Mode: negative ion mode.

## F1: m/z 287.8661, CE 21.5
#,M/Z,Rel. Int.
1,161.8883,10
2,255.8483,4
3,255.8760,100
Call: Reads as inorganic or metal-containing ion. This scan alone may not settle the call. (p = 0.78). Elutes at 32.5 min.

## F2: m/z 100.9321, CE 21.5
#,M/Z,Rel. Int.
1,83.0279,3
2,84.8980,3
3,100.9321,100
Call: Reads as inorganic or metal-containing ion. This scan alone may not settle the call. (p = 0.78). Elutes at 32.5 min.

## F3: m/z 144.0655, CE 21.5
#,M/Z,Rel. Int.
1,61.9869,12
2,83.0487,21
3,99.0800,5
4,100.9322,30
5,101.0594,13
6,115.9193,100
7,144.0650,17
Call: Reads as inorganic or metal-containing ion. (p = 0.80). Elutes at 32.5 min.

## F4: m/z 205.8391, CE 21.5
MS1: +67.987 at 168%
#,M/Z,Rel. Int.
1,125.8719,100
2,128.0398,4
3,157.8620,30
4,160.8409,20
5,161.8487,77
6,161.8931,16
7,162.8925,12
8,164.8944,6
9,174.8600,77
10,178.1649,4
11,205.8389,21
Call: Reads as inorganic or metal-containing ion. (p = 0.80). Elutes at 32.5 min.

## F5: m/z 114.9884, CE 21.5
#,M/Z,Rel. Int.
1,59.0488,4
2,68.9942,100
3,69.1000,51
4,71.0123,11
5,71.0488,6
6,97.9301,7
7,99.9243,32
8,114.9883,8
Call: Reads as inorganic or metal-containing ion. This scan alone may not settle the call. (p = 0.78) The spectrum may be mixed. Elutes at 32.6 min.

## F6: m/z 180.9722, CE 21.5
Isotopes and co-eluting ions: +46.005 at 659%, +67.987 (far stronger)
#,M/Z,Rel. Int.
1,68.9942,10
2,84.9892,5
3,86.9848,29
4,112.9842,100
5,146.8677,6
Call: Reads as inorganic or metal-containing ion. (p = 0.80). Elutes at 32.6 min.

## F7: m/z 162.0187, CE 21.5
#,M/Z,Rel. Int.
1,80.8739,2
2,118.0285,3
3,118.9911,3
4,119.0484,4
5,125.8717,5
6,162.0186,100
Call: Reads as inorganic or metal-containing ion. This scan alone may not settle the call. (p = 0.78). Elutes at 32.5 min.

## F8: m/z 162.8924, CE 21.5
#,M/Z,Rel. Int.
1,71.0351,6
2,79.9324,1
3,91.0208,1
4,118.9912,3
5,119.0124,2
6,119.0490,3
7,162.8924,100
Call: Reads as inorganic or metal-containing ion. This scan alone may not settle the call. (p = 0.78) The spectrum may be mixed. Elutes at 32.6 min.

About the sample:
Organism or sample type: Solanum lycopersicum
Instrument: Thermo Q Exactive Plus Orbitrap
Strain: Moneymaker
Extract: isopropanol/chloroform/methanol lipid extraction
Method: C30 reversed phase, negative mode
Material: roots
Treatment: control (no waterlogging)
Run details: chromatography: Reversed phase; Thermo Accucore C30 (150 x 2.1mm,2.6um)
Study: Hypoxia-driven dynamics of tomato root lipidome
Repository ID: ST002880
